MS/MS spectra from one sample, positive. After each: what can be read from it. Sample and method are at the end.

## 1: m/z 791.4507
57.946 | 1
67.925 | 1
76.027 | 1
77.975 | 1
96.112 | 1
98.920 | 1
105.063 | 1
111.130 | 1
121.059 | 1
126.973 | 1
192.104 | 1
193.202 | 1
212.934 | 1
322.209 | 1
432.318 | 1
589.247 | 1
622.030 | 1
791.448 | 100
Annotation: Best ion formula, uncertain: C34H70NaO18+. The selected precursor is its M+2 isotope peak. RT 4.7 min.

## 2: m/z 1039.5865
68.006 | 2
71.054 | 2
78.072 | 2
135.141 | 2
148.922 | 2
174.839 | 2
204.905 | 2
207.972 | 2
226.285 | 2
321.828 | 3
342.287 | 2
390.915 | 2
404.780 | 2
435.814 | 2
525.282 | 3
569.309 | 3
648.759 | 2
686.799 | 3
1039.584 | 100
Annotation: Best ion formula, uncertain: C45H92NaO24+. This ion alone may not settle the call. RT 4.9 min.

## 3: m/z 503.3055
69.911 | 8
87.043 | 10 C4H7O2+
89.059 | 100 C4H9O2+ (*CCOCCO)
95.994 | 8
98.026 | 9
107.070 | 14 C4H11O3+ (*OCCOCCO)
107.930 | 8
131.070 | 8 C6H11O3+
133.085 | 91
146.101 | 9
157.881 | 9
177.112 | 9 C8H17O4+ (*CCOCCOCCOCCO)
349.183 | 23
381.132 | 9
421.198 | 9
459.246 | 10
474.123 | 9
475.248 | 17
485.180 | 20
485.298 | 13
Annotation: Likely undecaethylene glycol, OCCOCCOCCOCCOCCOCCOCCOCCOCCOCCOCCO (C22H46O12, [M+H]+). Likely class: Organooxygen compounds. A better scan would help confirm this. (p = 0.90). RT 5.0 min.
Ranked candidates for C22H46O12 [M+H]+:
  undecaethylene glycol, OCCOCCOCCOCCOCCOCCOCCOCCOCCOCCOCCO (0.90)
  none of these (0.10)

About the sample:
Source given for the study: environmental samples
Mass spectrometer: LTQ Orbitrap Elite
Preparation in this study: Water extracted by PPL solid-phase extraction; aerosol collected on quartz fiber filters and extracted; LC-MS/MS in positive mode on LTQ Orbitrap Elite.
Site: Imperial Beach
Method: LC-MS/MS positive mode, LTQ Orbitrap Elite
Setting: pier ocean water
Material: seawater or river water
Latitude and longitude as deposited: 32.58 N, 117.14 W
Extract: PPL solid-phase extraction
Dataset: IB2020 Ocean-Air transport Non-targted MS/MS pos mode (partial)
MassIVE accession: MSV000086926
